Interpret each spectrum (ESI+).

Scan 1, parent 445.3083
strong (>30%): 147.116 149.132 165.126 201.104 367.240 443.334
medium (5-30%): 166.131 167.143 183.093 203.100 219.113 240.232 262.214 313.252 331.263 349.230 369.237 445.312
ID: Low-mass fragments fit 149.132 C11H17+, 147.116 C11H15+. Formula: undetermined. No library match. RT = 5.9 min

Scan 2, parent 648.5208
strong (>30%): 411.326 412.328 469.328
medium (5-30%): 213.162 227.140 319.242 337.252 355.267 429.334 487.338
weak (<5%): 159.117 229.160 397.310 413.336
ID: Tentative composition C39H70NO6+. This ion alone may not settle the call. Some main peaks are unassigned, so the spectrum may be mixed. RT = 6.1 min

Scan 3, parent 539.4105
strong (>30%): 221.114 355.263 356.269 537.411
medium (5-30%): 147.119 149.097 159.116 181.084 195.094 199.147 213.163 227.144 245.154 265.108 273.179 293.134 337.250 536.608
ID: Tentative composition C35H55O4+. This scan alone may not settle the call. RT = 6.2 min

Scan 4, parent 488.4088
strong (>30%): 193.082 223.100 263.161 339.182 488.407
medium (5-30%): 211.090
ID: Tentative composition C29H55NNaO3+. This ion alone may not settle the call. RT = 6.3 min

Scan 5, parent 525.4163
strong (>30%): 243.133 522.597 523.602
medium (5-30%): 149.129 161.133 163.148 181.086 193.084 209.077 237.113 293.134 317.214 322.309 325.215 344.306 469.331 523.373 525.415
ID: Tentative composition C31H57O6+. This scan alone may not settle the call. Some main peaks are unassigned, so the spectrum may be mixed. RT = 6.4 min

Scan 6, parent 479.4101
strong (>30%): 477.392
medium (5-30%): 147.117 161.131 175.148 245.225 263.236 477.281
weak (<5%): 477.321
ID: Tentative composition C30H55O4+. RT = 7.0 min

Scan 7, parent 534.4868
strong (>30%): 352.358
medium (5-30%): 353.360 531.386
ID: Formula candidates: C34H64NO3+ 0.39. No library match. RT = 7.1 min

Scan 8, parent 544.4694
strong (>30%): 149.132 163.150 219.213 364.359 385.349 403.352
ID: Tentative composition C33H63NNaO3+. This ion alone may not settle the call. RT = 7.3 min

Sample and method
MS platform: maXis
Study design: Synthetic mixtures of acyl esters were made by esterification with fatty acids of different chain lengths and analysed by LC-MS/MS to create reference MS/MS spectra. These spectra support reverse metabolomics searches of public data. No biological comparison is designed.
Sample: method: LC-MS/MS, maXis Q-ToF, positive mode; material: synthetic acyl ester mixture with fatty acid C11:1; run type: standard
Data set: Synthetic mixtures of acyl esters
MassIVE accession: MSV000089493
